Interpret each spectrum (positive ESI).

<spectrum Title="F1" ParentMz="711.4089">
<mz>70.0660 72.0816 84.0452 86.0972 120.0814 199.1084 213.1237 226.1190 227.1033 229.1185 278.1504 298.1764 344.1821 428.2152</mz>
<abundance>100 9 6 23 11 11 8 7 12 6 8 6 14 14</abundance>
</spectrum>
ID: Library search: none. Formula: undetermined. Low-mass fragments fit 120.0814 C8H10N+, 86.0972 C5H12N+, 84.0452 C4H6NO+. RT = 663 s

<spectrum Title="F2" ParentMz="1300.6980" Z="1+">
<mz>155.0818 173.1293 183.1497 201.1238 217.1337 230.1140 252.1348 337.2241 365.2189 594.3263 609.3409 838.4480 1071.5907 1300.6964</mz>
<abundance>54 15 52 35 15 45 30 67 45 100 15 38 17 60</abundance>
<ann>"C7H11N2O2+" "C8H17N2O2+" "C10H19N2O+" "C9H17N2O3+" "C13H17N2O+" "C9H16N3O4+" "C12H18N3O3+" "" "" "" "" "" "" "C64H94N13O16+ (precursor)"</ann>
</spectrum>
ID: Tentative composition C64H94N13O16+. Confidence 0.52. RT = 662 s

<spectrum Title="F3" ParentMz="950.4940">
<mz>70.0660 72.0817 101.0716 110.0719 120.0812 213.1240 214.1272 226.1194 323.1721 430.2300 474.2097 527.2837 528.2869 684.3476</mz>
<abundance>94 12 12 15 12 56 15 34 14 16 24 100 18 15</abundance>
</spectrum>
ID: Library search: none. Formula: undetermined. Low-mass fragments fit 120.0812 C8H10N+, 110.0719 C5H8N3+, 101.0716 C4H9N2O+. RT = 662 s

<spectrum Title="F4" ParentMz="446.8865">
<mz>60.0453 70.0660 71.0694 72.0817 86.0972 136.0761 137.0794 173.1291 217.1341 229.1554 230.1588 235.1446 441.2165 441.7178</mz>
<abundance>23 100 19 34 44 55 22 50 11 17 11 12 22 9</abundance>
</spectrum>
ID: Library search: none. Formula: undetermined. Low-mass fragments fit 173.1291 C8H17N2O2+, 136.0761 C8H10NO+, 86.0972 C5H12N+. RT = 663 s

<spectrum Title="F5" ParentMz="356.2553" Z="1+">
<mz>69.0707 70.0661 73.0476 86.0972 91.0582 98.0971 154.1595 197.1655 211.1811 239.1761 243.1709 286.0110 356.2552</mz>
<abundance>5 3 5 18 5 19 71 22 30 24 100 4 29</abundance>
<ann>"C5H9+" "" "" "C5H12N+" "" "C6H12N+" "C10H20N+" "C11H21N2O+ loss of C7H13NO3" "C12H23N2O+ loss of C6H11NO3" "C13H23N2O2+ loss of C5H11NO2" "C12H23N2O3+ loss of C6H11NO" "" "C18H34N3O4+ (precursor)"</ann>
</spectrum>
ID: Ion C18H34N3O4+, likely [M+H]+ of C18H33N3O4; structure open. Class: Carboxylic acids and derivatives. Confidence 0.80. RT = 659 s

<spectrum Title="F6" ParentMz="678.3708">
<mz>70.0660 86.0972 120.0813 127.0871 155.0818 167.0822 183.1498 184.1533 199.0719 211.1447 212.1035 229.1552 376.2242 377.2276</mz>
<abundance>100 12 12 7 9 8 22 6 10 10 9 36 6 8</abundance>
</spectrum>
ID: Ion C36H49N6O7+, likely [M+H]+ of C36H48N6O7; structure open. What was isolated is the M+1 isotope of that ion. Confidence 0.90. RT = 660 s

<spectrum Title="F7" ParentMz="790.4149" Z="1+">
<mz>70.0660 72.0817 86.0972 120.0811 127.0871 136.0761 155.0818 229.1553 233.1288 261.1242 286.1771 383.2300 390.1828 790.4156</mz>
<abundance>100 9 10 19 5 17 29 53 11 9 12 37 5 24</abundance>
<ann>"C4H8N+" "C4H10N+" "C5H12N+" "C8H10N+" "C6H11N2O+" "C8H10NO+" "C7H11N2O2+" "C11H21N2O3+" "C13H17N2O2+" "C14H17N2O3+" "C13H24N3O4+" "" "C23H24N3O3+" "C41H56N7O9+ (precursor)"</ann>
</spectrum>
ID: [M+H]+ of C41H55N7O9; a weak lead is CCC(C)C(NC(=O)C1CCCN1C(=O)CNC(=O)C1CCCN1C(=O)C(Cc1ccccc1)NC(=O)C1CCCN1C(=O)C(N)Cc1ccc(O)cc1)C(=O)O or something close to it. Confidence 0.69. RT = 658 s.
Candidates for C41H55N7O9 [M+H]+, with the chance of each: CCC(C)C(NC(=O)C1CCCN1C(=O)CNC(=O)C1CCCN1C(=O)C(Cc1ccccc1)NC(=O)C1CCCN1C(=O)C(N)Cc1ccc(O)cc1)C(=O)O (0.69) | CC(C)CC(NC(=O)C1CCCN1C(=O)CNC(=O)C1CCCN1C(=O)C(Cc1ccccc1)NC(=O)C1CCCN1C(=O)C(N)Cc1ccc(O)cc1)C(=O)O (in silico) (0.03) | not listed (0.28)

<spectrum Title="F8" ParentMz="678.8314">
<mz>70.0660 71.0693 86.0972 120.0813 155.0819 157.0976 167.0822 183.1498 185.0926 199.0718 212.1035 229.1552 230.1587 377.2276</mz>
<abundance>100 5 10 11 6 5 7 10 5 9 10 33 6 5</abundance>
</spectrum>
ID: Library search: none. Formula: undetermined. Low-mass fragments fit 167.0822 C8H11N2O2+, 157.0976 C7H13N2O2+, 155.0819 C7H11N2O2+, 120.0813 C8H10N+, 86.0972 C5H12N+. RT = 662 s

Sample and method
Organism or sample type: Pseudomonas frederiksbergensis
Instrument: Q Exactive
Preparation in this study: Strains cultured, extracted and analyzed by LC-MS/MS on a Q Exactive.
This injection: strain: OS210
Title: Tiny Earth JGI strains Batch 1
